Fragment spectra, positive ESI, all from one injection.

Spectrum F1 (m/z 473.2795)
Tall (20-100%): 120.0808; 143.1173 [C7H15N2O+]; 157.0974 [C7H13N2O2+]; 185.0918 [C8H13N2O3+]; 229.1548 [C11H21N2O3+]
Medium (5-20%): 70.0662; 86.0971 [C5H12N+]; 158.0918 [C6H12N3O2+]; 167.0815 [C8H11N2O2+]; 171.1128 [C8H15N2O2+]; 173.1280 [C8H17N2O2+]; 175.1190 [C6H15N4O2+]; 201.1234 [C9H17N2O3+]; 215.1118; 217.1360 [C10H21N2OS+]; 232.1399; 280.1653 [C14H22N3O3+]; 298.1759 [C14H24N3O4+]; 314.1825; 314.6924; 331.2080; 444.2951
What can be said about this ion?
Ion C22H41N4O5S+, likely [M+H]+ of C22H40N4O5S; structure open. A better scan would help confirm this. Confidence 0.81. Eluted at 3.5 min.

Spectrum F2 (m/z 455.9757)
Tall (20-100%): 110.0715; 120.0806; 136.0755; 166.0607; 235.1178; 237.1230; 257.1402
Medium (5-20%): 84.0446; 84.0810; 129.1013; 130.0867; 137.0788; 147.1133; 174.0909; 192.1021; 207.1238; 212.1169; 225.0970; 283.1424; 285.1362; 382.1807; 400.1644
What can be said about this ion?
Low-mass fragments fit 136.0755 C8H10NO+, 130.0867 C6H12NO2+, 84.0810 C5H10N+, 84.0446 C4H6NO+. Possible markers: 136.0755 (tyrosine immonium). Eluted at 3.5 min.

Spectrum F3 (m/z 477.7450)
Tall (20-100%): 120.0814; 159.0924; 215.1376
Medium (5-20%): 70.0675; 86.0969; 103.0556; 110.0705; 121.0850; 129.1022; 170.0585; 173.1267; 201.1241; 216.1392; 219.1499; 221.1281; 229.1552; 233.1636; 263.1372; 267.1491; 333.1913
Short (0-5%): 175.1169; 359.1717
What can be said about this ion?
Low-mass fragments fit 129.1022 C6H13N2O+, 110.0705 C5H8N3+, 86.0969 C5H12N+. Possible markers: 86.0969 (leucine or isoleucine immonium). Eluted at 3.6 min.

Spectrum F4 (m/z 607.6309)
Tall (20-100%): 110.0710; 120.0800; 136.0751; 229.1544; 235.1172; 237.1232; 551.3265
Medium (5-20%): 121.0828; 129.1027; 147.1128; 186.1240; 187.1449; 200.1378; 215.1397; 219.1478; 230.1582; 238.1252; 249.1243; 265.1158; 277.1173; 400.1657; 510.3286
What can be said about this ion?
Low-mass fragments fit 147.1128 C6H15N2O2+, 129.1027 C6H13N2O+, 110.0710 C5H8N3+. Possible markers: 110.0710 (histidine immonium). Eluted at 3.6 min.

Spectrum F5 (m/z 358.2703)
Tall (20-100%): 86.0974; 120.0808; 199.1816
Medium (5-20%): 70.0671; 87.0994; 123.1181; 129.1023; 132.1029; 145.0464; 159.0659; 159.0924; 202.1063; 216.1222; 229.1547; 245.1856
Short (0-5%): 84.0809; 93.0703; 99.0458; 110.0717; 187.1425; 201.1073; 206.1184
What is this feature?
Composition C18H36N3O4+; not identified further. A better scan would help confirm this. Eluted at 3.6 min.

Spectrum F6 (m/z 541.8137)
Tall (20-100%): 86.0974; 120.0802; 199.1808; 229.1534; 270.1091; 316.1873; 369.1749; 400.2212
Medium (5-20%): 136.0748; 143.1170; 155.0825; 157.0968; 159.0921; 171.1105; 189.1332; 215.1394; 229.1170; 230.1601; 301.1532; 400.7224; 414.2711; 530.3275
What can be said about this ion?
Low-mass fragments fit 159.0921 C10H11N2+. Possible markers: 159.0921 (tryptophan immonium). Eluted at 3.6 min.

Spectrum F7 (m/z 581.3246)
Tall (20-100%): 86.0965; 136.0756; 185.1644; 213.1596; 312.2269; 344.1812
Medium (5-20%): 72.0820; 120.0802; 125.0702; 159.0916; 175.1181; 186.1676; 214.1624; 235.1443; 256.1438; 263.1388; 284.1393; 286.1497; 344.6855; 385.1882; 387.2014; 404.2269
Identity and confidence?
Low-mass fragments fit 159.0916 C10H11N2+, 136.0756 C8H10NO+, 86.0965 C5H12N+. Possible markers: 136.0756 (tyrosine immonium), 86.0965 (leucine or isoleucine immonium). Eluted at 3.6 min.

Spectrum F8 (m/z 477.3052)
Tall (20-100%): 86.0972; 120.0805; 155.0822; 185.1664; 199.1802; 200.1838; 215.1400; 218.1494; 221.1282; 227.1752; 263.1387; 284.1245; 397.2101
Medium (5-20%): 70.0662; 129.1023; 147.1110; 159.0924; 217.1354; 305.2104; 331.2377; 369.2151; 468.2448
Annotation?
Low-mass fragments fit 129.1023 C6H13N2O+, 86.0972 C5H12N+. Possible markers: 86.0972 (leucine or isoleucine immonium). Eluted at 3.6 min.

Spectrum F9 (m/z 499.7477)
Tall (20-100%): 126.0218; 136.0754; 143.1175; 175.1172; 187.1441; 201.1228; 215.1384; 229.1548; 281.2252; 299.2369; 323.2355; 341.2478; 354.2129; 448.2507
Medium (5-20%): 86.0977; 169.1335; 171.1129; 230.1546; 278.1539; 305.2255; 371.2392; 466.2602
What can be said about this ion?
Low-mass fragments fit 171.1129 C8H15N2O2+, 169.1335 C9H17N2O+. Eluted at 3.6 min.

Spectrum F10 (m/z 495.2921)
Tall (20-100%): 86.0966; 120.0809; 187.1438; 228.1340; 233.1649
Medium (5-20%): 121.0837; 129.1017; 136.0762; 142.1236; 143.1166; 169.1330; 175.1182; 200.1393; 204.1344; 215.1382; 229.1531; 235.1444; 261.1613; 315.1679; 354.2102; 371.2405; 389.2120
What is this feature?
Low-mass fragments fit 136.0762 C8H10NO+, 86.0966 C5H12N+. Possible markers: 136.0762 (tyrosine immonium), 86.0966 (leucine or isoleucine immonium). Eluted at 3.7 min.

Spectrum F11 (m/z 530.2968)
Tall (20-100%): 120.0800; 155.0815 [C7H11N2O2+]; 159.0913 [C10H11N2+]; 229.1546 [C11H21N2O3+]
Medium (5-20%): 86.0979; 110.0723; 126.0207; 127.0865 [C6H11N2O+]; 136.0749 [C8H10NO+]; 159.1116; 165.0918 [C10H13O2+]; 169.1326; 173.1265; 183.1508; 187.1415; 201.1075; 211.1485 [C16H19+]; 215.1397 [C10H19N2O3+]; 230.1568; 263.1371; 284.1369 [C13H20N2O5+•]; 301.1522
Which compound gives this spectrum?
Tentative composition C27H40N5O6+. Confidence 0.52. Eluted at 3.7 min.
Candidates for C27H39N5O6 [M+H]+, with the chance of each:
CCC(C)C(NC(=O)C1CCCN1C(=O)C(Cc1ccccc1)NC(=O)C1CCCN1C(=O)CN)C(=O)O: 0.06
CC(C)CC(NC(=O)C1CCCN1C(=O)C(Cc1ccccc1)NC(=O)C1CCCN1C(=O)CN)C(=O)O: 0.04
CC=C(NC(=O)C(C)N)C(=O)NC(Cc1ccccc1)C(=O)N1CCCC1C(=O)NC(CC(C)C)C(=O)O (in silico): 0.04
other: 0.86

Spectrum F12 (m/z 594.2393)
Tall (20-100%): 208.0629 [C7H14NO4S+]; 335.2365 [C24H31O+]; 336.2401; 353.2495 [C21H37O2S+]; 460.2501 [C23H40O7S+•]; 478.2619; 479.2666
Medium (5-20%): 86.0976; 126.0209 [C2H8NO3S+]; 173.1287; 215.1381; 227.1435 [C16H19O+]; 229.1566; 253.1568; 267.1354; 299.1370; 317.2256 [C24H29+]; 354.2518; 378.1717 [C20H28NO4S+]; 461.2532; 462.2531; 480.2642
Best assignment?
Ion C26H44NO10S2+, likely [M+H]+ of C26H43NO10S2; structure open. Likely class: Steroids and steroid derivatives. Confidence 0.85. Eluted at 3.8 min.
Candidates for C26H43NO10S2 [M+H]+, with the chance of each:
CC(CCC(=O)NCCS(=O)(=O)O)C1CCC2C3C(=O)CC4CC(OS(=O)(=O)O)CCC4(C)C3CC(O)C12C (in silico): 0.04
CC(CCC(=O)NCCS(=O)(=O)O)C1CCC2C3C(OS(=O)(=O)O)CC4CC(=O)CCC4(C)C3CC(O)C12C (in silico): 0.03
CC(CCC(=O)NCCS(=O)(=O)O)C1CCC2C3C(O)CC4CC(=O)CCC4(C)C3CC(OS(=O)(=O)O)C12C (in silico): 0.03
other: 0.90

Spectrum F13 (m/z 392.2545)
Tall (20-100%): 120.0813
Medium (5-20%): 86.0970 [C5H12N+]; 121.0842; 143.1174 [C7H15N2O+]; 157.0970 [C7H13N2O2+]; 167.0807 [C8H11N2O2+]; 171.1108; 233.1629
Short (0-5%): 110.0710 [C5H8N3+]; 185.0920 [C8H13N2O3+]; 217.1372
What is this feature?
[M+H]+ of C21H33N3O4; a weak lead is Phe-Leu-Ile, CCC(C)C(NC(=O)C(CC(C)C)NC(=O)C(N)Cc1ccccc1)C(=O)O or something close to it. Confidence 0.52. Eluted at 3.8 min.

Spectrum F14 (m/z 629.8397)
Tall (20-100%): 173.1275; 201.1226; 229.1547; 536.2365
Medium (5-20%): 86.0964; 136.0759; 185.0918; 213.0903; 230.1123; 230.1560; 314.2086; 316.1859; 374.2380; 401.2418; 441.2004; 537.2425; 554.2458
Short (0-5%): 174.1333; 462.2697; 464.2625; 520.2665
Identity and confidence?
Low-mass fragments fit 136.0759 C8H10NO+, 86.0964 C5H12N+. Eluted at 3.9 min.

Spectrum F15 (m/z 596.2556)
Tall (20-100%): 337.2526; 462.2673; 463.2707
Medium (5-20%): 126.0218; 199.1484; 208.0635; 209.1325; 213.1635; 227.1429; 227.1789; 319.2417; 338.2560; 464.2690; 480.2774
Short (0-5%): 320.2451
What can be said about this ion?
Composition C26H46NO10S2+; not identified further. Eluted at 3.9 min.

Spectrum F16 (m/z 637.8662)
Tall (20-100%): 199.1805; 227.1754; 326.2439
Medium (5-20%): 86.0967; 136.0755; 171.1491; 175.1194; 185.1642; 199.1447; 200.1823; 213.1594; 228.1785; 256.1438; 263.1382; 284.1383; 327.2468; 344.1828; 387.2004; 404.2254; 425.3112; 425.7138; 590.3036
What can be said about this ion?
Low-mass fragments fit 171.1491 C9H19N2O+, 136.0755 C8H10NO+, 86.0967 C5H12N+. Possible markers: 136.0755 (tyrosine immonium), 86.0967 (leucine or isoleucine immonium). Eluted at 3.9 min.

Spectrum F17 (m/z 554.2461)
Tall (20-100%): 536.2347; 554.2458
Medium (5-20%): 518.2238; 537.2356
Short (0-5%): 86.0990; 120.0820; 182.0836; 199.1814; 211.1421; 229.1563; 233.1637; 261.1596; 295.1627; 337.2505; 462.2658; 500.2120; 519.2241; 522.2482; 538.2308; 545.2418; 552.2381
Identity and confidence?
Precursor loses H2O to 536.2347, 2 H2O to 518.2238. Formula candidates: C27H37N3NaO8+ (score 0.21, explains 60%); C27H35F3N3O6+ (score 0.11, explains 64%). Eluted at 4.0 min.

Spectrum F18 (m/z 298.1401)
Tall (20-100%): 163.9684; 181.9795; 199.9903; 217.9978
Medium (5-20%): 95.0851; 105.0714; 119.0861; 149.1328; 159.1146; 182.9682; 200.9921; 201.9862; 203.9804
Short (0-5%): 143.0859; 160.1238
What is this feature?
Low-mass fragments fit 149.1328 C11H17+, 119.0861 C9H11+, 95.0851 C7H11+. Eluted at 4.0 min.

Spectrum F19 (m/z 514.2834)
Tall (20-100%): 126.0218 [C2H8NO3S+]; 227.1428 [C16H19O+]; 317.2260 [C24H29+]; 335.2369 [C24H31O+]; 336.2403; 353.2473 [C24H33O2+]; 460.2522 [C26H38NO4S+]; 478.2616 [C26H40NO5S+]
Medium (5-20%): 199.1488 [C15H19+]; 208.0633 [C7H14NO4S+]; 209.1320 [C16H17+]; 225.1638 [C17H21+]; 235.1479 [C18H19+]; 253.1592 [C18H21O+]; 307.2418 [C23H31+]; 318.2291; 352.1562 [C18H26NO4S+]; 354.2512; 371.2573 [C24H35O3+]; 461.2542; 479.2644; 496.2732 [C26H42NO6S+]
Best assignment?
[M+H]+ of C26H43NO7S, probably 7-oxo-taurodeoxycholate, CC(CCC(=O)NCCS(=O)(=O)O)C1CCC2C3C(=O)CC4CC(O)CCC4(C)C3CC(O)C12C. Likely class: Steroids and steroid derivatives. Confidence 0.70. Eluted at 4.1 min.
Candidates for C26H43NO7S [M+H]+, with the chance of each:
7-oxo-taurodeoxycholate, CC(CCC(=O)NCCS(=O)(=O)O)C1CCC2C3C(=O)CC4CC(O)CCC4(C)C3CC(O)C12C: 0.70
other: 0.30

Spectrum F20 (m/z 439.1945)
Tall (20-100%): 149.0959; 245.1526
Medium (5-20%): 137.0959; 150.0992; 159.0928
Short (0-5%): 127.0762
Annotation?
Low-mass fragments fit 149.0959 C10H13O+, 137.0959 C9H13O+. Eluted at 4.1 min.

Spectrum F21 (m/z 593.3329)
Tall (20-100%): 343.1655 [C19H23N2O4+]; 344.1721 [C19H24N2O4+•]; 593.3329 [precursor]
Medium (5-20%): 345.1751; 468.2509; 469.2554 [C26H35N3O5+•]; 591.3170
Short (0-5%): 466.2339 [C26H32N3O5+]; 467.2407
Best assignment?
Ion C33H45N4O6+, likely [M+H]+ of C33H44N4O6; structure open. Likely class: Tetrapyrroles and derivatives. Confidence 0.72. Eluted at 4.2 min.
Candidates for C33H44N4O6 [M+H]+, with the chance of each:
CCC1=C(C)C(Cc2[nH]c(C=C3N=C(CC4NC(=O)C(C)C4CC)C(C)=C3CCC(=O)O)c(CCC(=O)O)c2C)NC1=O (in silico): 0.16
other: 0.84

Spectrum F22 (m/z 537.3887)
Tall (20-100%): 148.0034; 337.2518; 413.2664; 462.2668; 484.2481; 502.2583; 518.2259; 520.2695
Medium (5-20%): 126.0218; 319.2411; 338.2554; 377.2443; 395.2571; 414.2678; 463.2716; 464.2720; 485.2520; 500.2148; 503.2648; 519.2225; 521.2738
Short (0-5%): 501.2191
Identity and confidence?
Composition C30H53N2O6+; not identified further. A better scan would help confirm this. Much of the strong signal is not assigned to this ion. Eluted at 4.3 min.

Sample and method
Organism: Mus musculus
Acquired on: impact
Method: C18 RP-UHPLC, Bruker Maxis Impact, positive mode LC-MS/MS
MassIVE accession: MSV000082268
